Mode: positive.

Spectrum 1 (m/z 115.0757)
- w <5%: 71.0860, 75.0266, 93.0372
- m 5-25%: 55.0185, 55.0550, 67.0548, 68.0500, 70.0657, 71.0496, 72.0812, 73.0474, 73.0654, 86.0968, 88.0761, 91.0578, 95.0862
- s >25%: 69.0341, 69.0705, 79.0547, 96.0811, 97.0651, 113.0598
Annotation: Losses from the precursor: H2O to 97.0651, 2 H2O to 79.0547, CH2O2 to 69.0705, C2H6O to 69.0341. Fragments with one fitting formula: 97.0651 C6H9O+, 73.0654 C4H9O+, 71.0496 C4H7O+, 70.0657 C4H8N+, 69.0705 C5H9+, 69.0341 C4H5O+, 68.0500 C4H6N+, 67.0548 C5H7+, 55.0550 C4H7+, 55.0185 C3H3O+. Formula: undetermined. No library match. Retention time: 0.1 min.

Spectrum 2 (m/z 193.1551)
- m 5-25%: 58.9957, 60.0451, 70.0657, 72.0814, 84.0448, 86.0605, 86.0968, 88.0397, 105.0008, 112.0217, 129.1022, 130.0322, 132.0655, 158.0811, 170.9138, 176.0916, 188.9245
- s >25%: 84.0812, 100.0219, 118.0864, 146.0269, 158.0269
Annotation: Fragments with one fitting formula: 118.0864 C5H12NO2+, 86.0968 C5H12N+, 72.0814 C4H10N+, 60.0451 C2H6NO+. Formula: undetermined. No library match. Retention time: 0.3 min.

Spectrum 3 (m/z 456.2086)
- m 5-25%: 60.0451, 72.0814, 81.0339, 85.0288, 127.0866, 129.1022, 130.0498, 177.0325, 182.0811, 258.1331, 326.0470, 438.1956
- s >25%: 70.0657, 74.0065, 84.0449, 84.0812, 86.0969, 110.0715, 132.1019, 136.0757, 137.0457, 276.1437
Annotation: Losses from the precursor: C12H20O10 to 132.1019. Fragments with one fitting formula: 130.0498 C5H8NO3+, 110.0715 C5H8N3+, 86.0969 C5H12N+, 85.0288 C4H5O2+, 84.0812 C5H10N+, 84.0449 C4H6NO+, 81.0339 C5H5O+, 72.0814 C4H10N+, 70.0657 C4H8N+, 60.0451 C2H6NO+. Commonly read as 110.0715 (histidine immonium), 86.0969 (leucine or isoleucine immonium), 84.0812 (lysine or pipecolate immonium), though other structures fit. Formula candidates: C19H30N5O8+ (score 0.19, explains 91%). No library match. Retention time: 0.4 min.

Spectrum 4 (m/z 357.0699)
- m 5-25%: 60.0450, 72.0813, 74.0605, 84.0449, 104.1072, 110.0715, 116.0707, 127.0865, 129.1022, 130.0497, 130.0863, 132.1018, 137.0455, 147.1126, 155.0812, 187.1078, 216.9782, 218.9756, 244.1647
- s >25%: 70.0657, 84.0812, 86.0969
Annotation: Fragments with one fitting formula: 147.1126 C6H15N2O2+, 130.0497 C5H8NO3+, 116.0707 C5H10NO2+, 110.0715 C5H8N3+, 104.1072 C5H14NO+, 86.0969 C5H12N+, 84.0812 C5H10N+, 84.0449 C4H6NO+, 74.0605 C3H8NO+, 72.0813 C4H10N+, 70.0657 C4H8N+, 60.0450 C2H6NO+. Commonly read as 110.0715 (histidine immonium), 84.0812 (lysine or pipecolate immonium), 84.0449 (glutamate or glutamine fragment), though other structures fit. Formula: undetermined. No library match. Retention time: 0.5 min.

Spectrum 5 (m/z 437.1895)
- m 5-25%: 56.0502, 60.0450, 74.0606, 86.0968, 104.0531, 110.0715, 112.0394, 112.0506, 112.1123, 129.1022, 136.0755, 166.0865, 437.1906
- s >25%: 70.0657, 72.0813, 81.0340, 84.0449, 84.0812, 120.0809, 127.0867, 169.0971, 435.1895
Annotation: Fragments with one fitting formula: 120.0809 C8H10N+, 112.1123 C7H14N+, 112.0506 C4H6N3O+, 112.0394 C5H6NO2+, 110.0715 C5H8N3+, 86.0968 C5H12N+, 84.0812 C5H10N+, 84.0449 C4H6NO+, 81.0340 C5H5O+, 74.0606 C3H8NO+, 72.0813 C4H10N+, 70.0657 C4H8N+, 60.0450 C2H6NO+, 56.0502 C3H6N+. Commonly read as 120.0809 (phenylalanine immonium), 110.0715 (histidine immonium), 86.0968 (leucine or isoleucine immonium), though other structures fit. Formula: undetermined. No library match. Retention time: 0.6 min.

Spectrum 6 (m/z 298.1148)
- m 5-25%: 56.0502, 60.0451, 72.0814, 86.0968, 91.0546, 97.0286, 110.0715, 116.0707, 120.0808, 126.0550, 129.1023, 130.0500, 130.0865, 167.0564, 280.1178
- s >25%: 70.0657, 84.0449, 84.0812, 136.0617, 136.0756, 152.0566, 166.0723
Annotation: Tentative composition C11H16N5O5+. Retention time: 0.6 min.
Peak assignments: 56.0502: C3H6N+; 60.0451: C2H6NO+; 70.0657: C4H8N+; 72.0814: C4H10N+; 84.0449: C4H6NO+; 84.0812: C5H10N+; 86.0968: C5H12N+; 91.0546: C7H7+; 97.0286: C5H5O2+; 110.0715: C5H8N3+; 116.0707: C5H10NO2+; 120.0808: C8H10N+; 126.0550: C6H8NO2+; 129.1023: C6H13N2O+; 130.0500: C5H8NO3+; 130.0865: C6H12NO2+; 136.0617: C5H6N5+; 136.0756: C8H10NO+; 152.0566: C5H6N5O+; 166.0723: C6H8N5O+; 167.0564: C6H7N4O2+

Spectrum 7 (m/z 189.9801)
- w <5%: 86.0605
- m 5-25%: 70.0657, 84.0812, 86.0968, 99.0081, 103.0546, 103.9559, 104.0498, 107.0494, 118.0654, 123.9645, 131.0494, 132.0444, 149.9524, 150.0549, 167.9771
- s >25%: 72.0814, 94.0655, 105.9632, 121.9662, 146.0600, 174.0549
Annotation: Likely inorganic or metal-containing ion. This scan alone may not settle the call. Retention time: 0.6 min.

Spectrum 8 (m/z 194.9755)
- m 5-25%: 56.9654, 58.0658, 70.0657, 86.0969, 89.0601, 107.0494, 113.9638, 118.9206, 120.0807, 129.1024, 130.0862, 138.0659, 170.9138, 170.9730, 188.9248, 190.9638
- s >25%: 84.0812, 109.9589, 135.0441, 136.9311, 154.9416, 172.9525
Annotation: Formula: undetermined. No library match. Retention time: 0.7 min.

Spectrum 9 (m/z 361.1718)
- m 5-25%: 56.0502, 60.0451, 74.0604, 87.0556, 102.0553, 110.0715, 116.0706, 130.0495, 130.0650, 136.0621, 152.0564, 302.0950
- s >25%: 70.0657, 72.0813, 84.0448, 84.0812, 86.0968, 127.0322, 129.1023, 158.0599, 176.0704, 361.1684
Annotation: Formula candidates: C20H23F2N2O2+ (score 0.60, explains 85%); C14H25N4O7+ (score 0.38, explains 87%). The first would be C20H22F2N2O2 as [M+H]+. Assuming C20H23F2N2O2+: assigned ions: 176.0704 C10H10NO2+, 158.0599 C10H8NO+, 130.0650 C9H8N+, 129.1023 C6H13N2O+, 127.0322 C2H5F2N2O2+, 116.0706 C5H10NO2+, 102.0553 C4H8NO2+, 87.0556 C3H7N2O+, 86.0968 C5H12N+, 84.0812 C5H10N+, 84.0448 C4H6NO+, 74.0604 C3H8NO+, 72.0813 C4H10N+, 70.0657 C4H8N+, 60.0451 C2H6NO+, 56.0502 C3H6N+. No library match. Retention time: 0.7 min.

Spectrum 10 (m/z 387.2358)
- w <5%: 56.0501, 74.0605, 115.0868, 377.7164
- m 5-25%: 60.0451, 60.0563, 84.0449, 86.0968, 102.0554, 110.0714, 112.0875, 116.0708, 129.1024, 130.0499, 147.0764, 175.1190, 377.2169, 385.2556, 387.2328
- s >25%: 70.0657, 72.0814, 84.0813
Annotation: Fragments with one fitting formula: 147.0764 C5H11N2O3+, 130.0499 C5H8NO3+, 116.0708 C5H10NO2+, 110.0714 C5H8N3+, 102.0554 C4H8NO2+, 86.0968 C5H12N+, 84.0813 C5H10N+, 84.0449 C4H6NO+, 72.0814 C4H10N+, 70.0657 C4H8N+, 60.0451 C2H6NO+. Commonly read as 86.0968 (leucine or isoleucine immonium), 84.0813 (lysine or pipecolate immonium), 84.0449 (glutamate or glutamine fragment), though other structures fit. Formula: undetermined. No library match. Retention time: 0.8 min.

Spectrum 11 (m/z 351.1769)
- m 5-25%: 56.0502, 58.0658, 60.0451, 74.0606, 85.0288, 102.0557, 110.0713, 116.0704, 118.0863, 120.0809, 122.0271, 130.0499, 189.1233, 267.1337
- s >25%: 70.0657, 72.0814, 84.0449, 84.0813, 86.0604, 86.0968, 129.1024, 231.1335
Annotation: Losses from the precursor: C6H10O5 to 189.1233. Fragments with one fitting formula: 130.0499 C5H8NO3+, 120.0809 C8H10N+, 118.0863 C5H12NO2+, 116.0704 C5H10NO2+, 110.0713 C5H8N3+, 102.0557 C4H8NO2+, 86.0968 C5H12N+, 86.0604 C4H8NO+, 85.0288 C4H5O2+, 84.0813 C5H10N+, 84.0449 C4H6NO+, 74.0606 C3H8NO+, 72.0814 C4H10N+, 70.0657 C4H8N+, 60.0451 C2H6NO+, 58.0658 C3H8N+, 56.0502 C3H6N+. Commonly read as 120.0809 (phenylalanine immonium), 110.0713 (histidine immonium), 86.0968 (leucine or isoleucine immonium), though other structures fit. Formula candidates: C14H27N2O8+ (score 0.26, explains 92%). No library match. Retention time: 0.8 min.

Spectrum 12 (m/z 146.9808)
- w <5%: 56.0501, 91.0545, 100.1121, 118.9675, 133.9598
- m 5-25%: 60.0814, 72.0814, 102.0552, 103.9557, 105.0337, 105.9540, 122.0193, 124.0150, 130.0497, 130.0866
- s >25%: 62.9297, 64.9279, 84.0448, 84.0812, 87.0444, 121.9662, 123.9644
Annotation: Likely inorganic or metal-containing ion. This scan alone may not settle the call. Retention time: 0.8 min.

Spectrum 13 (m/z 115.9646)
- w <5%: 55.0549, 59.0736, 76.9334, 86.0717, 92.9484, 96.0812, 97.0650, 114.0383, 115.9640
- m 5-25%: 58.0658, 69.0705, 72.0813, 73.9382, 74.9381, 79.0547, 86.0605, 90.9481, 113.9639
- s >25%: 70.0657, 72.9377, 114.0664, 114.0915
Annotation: Formula: undetermined. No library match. Retention time: 1.1 min.

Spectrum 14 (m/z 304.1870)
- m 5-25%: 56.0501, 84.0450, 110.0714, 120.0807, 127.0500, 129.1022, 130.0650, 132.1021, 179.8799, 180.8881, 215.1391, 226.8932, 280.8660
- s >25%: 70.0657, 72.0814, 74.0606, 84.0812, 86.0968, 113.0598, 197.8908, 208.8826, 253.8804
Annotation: Tentative composition C13H26N3O5+. Retention time: 1.1 min.
Candidates for C13H25N3O5 [M+H]+, with the chance of each: Ala-Thr-Leu, CC(C)CC(NC(=O)C(NC(=O)C(C)N)C(C)O)C(=O)O: 5%; Ile-Ala-Thr, CCC(C)C(N)C(=O)NC(C)C(=O)NC(C(=O)O)C(C)O: 4%; Thr-Ala-Ile, CCC(C)C(NC(=O)C(C)NC(=O)C(N)C(C)O)C(=O)O: 4%; Leu-Thr-Ala, CC(C)CC(N)C(=O)NC(C(=O)NC(C)C(=O)O)C(C)O: 4%; Ile-Thr-Ala, CCC(C)C(N)C(=O)NC(C(=O)NC(C)C(=O)O)C(C)O: 3%; none of these: 80%
Peak assignments: 56.0501: C3H6N+; 70.0657: C4H8N+; 72.0814: C4H10N+; 74.0606: C3H8NO+; 84.0450: C4H6NO+; 84.0812: C5H10N+; 86.0968: C5H12N+; 110.0714: C5H8N3+; 113.0598: C6H9O2+; 120.0807: C8H10N+; 127.0500: C5H7N2O2+; 129.1022: C6H13N2O+; 130.0650: C9H8N+; 132.1021: C6H14NO2+; 215.1391: C10H19N2O3+ loss of C3H7NO2

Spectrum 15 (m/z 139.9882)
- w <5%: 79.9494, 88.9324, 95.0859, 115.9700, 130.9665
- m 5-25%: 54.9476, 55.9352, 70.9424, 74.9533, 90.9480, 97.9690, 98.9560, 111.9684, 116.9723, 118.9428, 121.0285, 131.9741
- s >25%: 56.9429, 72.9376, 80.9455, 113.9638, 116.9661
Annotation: Likely inorganic or metal-containing ion. Retention time: 1.1 min.

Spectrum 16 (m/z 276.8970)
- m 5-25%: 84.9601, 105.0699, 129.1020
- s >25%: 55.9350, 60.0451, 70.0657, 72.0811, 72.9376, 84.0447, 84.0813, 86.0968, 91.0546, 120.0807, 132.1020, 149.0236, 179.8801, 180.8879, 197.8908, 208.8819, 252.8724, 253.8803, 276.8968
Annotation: Likely inorganic or metal-containing ion. This scan alone may not settle the call. Retention time: 1.2 min.

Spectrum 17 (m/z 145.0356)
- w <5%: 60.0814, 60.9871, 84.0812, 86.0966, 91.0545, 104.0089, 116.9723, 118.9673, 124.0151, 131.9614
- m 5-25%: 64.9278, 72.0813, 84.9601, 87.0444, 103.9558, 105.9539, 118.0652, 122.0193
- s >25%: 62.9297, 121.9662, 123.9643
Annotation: Fragments with one fitting formula: 87.0444 C4H7O2+. Formula: undetermined. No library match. Retention time: 1.2 min.

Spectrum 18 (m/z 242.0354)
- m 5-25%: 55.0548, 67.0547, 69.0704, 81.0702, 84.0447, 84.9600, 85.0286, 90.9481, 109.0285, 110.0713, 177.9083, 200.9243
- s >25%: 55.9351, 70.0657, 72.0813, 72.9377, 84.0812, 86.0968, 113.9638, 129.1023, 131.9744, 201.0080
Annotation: Fragments with one fitting formula: 110.0713 C5H8N3+, 72.0813 C4H10N+, 70.0657 C4H8N+, 55.0548 C4H7+. Commonly read as 110.0713 (histidine immonium), 70.0657 (proline immonium), though other structures fit. Formula: undetermined. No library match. Retention time: 1.6 min.

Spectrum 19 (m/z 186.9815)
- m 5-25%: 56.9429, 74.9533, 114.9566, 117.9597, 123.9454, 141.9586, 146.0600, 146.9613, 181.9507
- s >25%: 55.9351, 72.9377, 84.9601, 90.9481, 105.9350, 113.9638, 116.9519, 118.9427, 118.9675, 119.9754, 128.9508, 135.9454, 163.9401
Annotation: Likely inorganic or metal-containing ion. Retention time: 1.7 min.

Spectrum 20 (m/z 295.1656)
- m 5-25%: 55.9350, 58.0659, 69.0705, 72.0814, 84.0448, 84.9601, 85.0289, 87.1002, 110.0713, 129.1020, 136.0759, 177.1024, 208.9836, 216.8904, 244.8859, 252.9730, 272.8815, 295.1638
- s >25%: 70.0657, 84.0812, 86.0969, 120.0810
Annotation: Ion C15H23N2O4+, likely [M+H]+ of C15H22N2O4; structure open. Retention time: 1.7 min.
Candidates for C15H22N2O4 [M+H]+, with the chance of each: H-Leu-Tyr-OH, CC(C)CC(N)C(=O)NC(Cc1ccc(O)cc1)C(=O)O: 15%; none of these: 85%
Peak assignments: 58.0659: C3H8N+; 69.0705: C5H9+; 70.0657: C4H8N+; 72.0814: C4H10N+; 84.0448: C4H6NO+; 84.0812: C5H10N+; 85.0289: C4H5O2+; 86.0969: C5H12N+; 120.0810: C8H10N+; 129.1020: C6H13N2O+; 136.0759: C8H10NO+; 177.1024: C10H13N2O+; 295.1638: C15H23N2O4+ precursor

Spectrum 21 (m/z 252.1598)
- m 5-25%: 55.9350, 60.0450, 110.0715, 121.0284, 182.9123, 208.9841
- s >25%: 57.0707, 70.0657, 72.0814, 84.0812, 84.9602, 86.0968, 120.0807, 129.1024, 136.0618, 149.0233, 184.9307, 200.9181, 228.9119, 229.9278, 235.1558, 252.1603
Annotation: Tentative composition C14H22NO3+. Retention time: 1.7 min.

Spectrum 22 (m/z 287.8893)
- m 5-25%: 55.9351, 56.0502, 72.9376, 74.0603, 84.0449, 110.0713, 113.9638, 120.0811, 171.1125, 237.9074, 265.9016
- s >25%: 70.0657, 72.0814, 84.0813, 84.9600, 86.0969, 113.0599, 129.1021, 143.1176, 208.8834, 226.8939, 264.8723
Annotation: Likely inorganic or metal-containing ion. This scan alone may not settle the call. Retention time: 1.7 min.

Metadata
Acquired on: Q Exactive Plus
Method: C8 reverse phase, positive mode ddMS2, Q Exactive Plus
Run type: pooled QC
Study: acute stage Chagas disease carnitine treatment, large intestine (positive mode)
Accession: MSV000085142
